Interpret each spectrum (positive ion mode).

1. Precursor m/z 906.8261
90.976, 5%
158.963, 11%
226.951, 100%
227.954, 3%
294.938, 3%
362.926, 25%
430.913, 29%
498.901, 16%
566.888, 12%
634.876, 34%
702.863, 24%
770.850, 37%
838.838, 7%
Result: Likely salt cluster ion: C13H13O26Na14+. Collision energy 10.

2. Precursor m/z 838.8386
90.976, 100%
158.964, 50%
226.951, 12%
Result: Likely salt cluster ion: C12H12O24Na13+. Collision energy 50.

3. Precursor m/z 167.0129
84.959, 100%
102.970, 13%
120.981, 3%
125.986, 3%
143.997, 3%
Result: Likely inorganic or metal-containing ion. Collision energy 20.

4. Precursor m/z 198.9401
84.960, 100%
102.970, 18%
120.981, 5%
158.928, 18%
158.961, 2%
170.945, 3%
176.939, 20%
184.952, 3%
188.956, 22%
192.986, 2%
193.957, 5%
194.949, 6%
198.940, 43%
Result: Likely inorganic or metal-containing ion. Collision energy 10.

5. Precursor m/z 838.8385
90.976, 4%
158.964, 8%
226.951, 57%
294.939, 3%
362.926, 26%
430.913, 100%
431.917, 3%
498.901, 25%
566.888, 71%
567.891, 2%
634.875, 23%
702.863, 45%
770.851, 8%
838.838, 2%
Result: Likely salt cluster ion: C12H8O20F6Na11+. Collision energy 10.

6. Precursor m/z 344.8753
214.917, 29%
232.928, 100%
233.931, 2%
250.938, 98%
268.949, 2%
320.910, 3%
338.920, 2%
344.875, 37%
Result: Likely inorganic or metal-containing ion. Collision energy 10.

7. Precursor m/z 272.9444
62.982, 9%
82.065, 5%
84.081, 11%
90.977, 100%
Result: Likely inorganic or metal-containing ion. Collision energy 50.

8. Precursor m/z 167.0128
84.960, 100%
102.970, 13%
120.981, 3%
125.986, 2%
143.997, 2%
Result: Likely inorganic or metal-containing ion. Collision energy 20.

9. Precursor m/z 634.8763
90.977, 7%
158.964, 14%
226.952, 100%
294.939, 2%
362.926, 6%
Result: Likely inorganic or metal-containing ion. Collision energy 25.

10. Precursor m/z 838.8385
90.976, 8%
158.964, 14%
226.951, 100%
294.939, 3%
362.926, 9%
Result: Likely salt cluster ion: C12H8O20F6Na11+. This scan alone may not settle the call. Collision energy 30.

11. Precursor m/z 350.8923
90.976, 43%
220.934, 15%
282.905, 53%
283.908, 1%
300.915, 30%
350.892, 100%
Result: Likely inorganic or metal-containing ion. Collision energy 10.

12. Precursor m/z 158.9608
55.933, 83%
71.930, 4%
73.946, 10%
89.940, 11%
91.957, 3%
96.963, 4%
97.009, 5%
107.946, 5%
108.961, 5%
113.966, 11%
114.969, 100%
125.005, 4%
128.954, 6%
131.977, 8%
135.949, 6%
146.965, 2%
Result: Likely inorganic or metal-containing ion. Collision energy 25.

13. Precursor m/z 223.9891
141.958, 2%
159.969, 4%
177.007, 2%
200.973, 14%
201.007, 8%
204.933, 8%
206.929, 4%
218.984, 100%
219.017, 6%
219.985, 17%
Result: Likely inorganic or metal-containing ion. Collision energy 10.

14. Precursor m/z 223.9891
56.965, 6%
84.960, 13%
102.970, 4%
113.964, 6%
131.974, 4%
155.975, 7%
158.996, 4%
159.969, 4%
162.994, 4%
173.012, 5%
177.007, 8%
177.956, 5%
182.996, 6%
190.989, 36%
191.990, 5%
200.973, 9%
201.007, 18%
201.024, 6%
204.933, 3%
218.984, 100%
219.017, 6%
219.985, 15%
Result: Likely metal adduct ion. Collision energy 25.

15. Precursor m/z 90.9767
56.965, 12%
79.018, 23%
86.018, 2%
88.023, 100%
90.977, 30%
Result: Likely inorganic or metal-containing ion. This scan alone may not settle the call. Collision energy 10.

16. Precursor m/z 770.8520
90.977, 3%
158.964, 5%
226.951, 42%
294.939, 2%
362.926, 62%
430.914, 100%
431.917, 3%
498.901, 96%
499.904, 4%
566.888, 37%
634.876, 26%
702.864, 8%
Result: Likely salt cluster ion: C11H7O18F6Na10+. Collision energy 10.

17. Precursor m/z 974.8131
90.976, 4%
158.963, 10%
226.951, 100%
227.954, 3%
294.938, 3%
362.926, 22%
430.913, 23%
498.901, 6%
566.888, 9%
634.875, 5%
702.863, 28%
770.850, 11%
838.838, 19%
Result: Likely salt cluster ion: C14H14O28Na15+. This scan alone may not settle the call. Collision energy 10.

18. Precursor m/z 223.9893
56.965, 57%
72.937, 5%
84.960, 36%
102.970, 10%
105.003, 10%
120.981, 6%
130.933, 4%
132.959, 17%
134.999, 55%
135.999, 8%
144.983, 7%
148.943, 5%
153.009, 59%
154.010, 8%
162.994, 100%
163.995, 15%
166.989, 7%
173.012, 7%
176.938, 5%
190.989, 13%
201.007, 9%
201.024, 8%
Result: Likely inorganic or metal-containing ion. This scan alone may not settle the call. Collision energy 50.

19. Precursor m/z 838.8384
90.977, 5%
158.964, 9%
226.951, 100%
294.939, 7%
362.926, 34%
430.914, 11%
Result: Likely salt cluster ion: C12H8O20F6Na11+. Collision energy 25.

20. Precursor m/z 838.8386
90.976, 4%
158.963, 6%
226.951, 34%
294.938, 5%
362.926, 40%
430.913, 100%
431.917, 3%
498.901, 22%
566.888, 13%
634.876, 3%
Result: Likely salt cluster ion: C12H8O20F6Na11+. Collision energy 20.

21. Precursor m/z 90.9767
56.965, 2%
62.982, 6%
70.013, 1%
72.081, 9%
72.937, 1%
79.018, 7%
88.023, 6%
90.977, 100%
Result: Likely inorganic or metal-containing ion. This scan alone may not settle the call. Collision energy 10.

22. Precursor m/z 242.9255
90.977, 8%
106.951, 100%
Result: Likely inorganic or metal-containing ion. This scan alone may not settle the call. Collision energy 25.

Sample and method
Species named by the depositors: Homo sapiens
Title: Recurrent unidentified spectra of human plasma (consensus spectra)
